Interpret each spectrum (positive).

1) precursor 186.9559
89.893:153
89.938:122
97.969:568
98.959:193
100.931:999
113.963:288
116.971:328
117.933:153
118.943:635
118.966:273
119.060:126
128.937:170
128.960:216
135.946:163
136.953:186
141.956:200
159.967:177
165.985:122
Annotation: No formula scored well. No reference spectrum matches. It comes off at 992 s.

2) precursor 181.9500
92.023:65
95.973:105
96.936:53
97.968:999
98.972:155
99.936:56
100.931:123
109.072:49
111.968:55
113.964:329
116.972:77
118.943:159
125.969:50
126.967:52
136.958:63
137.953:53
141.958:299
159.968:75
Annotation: Reads as inorganic or metal-containing ion. Confidence 0.80. It comes off at 994 s.

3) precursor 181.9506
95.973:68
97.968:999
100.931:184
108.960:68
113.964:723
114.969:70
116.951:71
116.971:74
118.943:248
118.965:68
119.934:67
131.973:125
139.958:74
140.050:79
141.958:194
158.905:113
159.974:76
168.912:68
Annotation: Reads as inorganic or metal-containing ion. Confidence 0.80. It comes off at 1024 s.

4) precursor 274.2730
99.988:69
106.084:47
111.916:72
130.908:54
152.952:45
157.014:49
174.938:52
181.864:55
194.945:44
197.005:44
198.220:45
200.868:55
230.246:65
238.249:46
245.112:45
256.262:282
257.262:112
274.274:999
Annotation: Tentative composition C16H36NO2+. It comes off at 1077 s.

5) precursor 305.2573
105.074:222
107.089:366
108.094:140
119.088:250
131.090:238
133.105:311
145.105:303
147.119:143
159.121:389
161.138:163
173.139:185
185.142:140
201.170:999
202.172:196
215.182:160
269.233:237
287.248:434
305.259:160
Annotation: Tentative composition C19H33N2O+. Some main peaks are unassigned, so the spectrum may be mixed. It comes off at 1116 s.

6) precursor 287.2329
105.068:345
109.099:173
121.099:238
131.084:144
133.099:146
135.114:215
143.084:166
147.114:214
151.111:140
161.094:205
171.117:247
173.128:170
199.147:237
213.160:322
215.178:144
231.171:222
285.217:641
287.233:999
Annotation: Neutral losses: C4H8 to 231.171. No formula scored well. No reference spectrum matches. It comes off at 1125 s.

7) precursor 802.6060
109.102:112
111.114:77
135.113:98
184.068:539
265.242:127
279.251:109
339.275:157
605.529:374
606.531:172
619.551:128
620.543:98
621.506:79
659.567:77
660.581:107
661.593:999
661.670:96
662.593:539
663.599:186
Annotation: Fragments with one fitting formula: 109.102 C8H13+. No formula scored well. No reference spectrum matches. It comes off at 1128 s.

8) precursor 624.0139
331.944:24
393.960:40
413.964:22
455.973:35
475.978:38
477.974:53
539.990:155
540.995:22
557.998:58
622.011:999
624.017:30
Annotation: Reads as inorganic or metal-containing ion. Confidence 0.80. It comes off at 1140 s.

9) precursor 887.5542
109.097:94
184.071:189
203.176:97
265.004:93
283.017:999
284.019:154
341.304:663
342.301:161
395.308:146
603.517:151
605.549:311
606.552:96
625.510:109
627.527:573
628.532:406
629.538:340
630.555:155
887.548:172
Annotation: No formula scored well. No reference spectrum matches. It comes off at 1146 s.

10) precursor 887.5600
120.091:160
157.063:168
189.128:222 = C13H17O+
203.178:324
207.995:164
262.246:162
267.270:293
283.019:857
341.304:293 = C21H41O3+
342.301:214
551.965:168
605.548:526
606.554:218
627.532:999
628.530:514
629.547:500
630.558:170
631.567:158
Annotation: Likely the lipid PI 36:1 (C45H85O13P, [M+Na]+). Confidence 0.74. It comes off at 1178 s.

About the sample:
MS platform: maXis
Run details: run type: blank; method: aqueous extract, maXis
Dataset: Human dataset
Keywords: Human, Gastrointestinal tract
Accession: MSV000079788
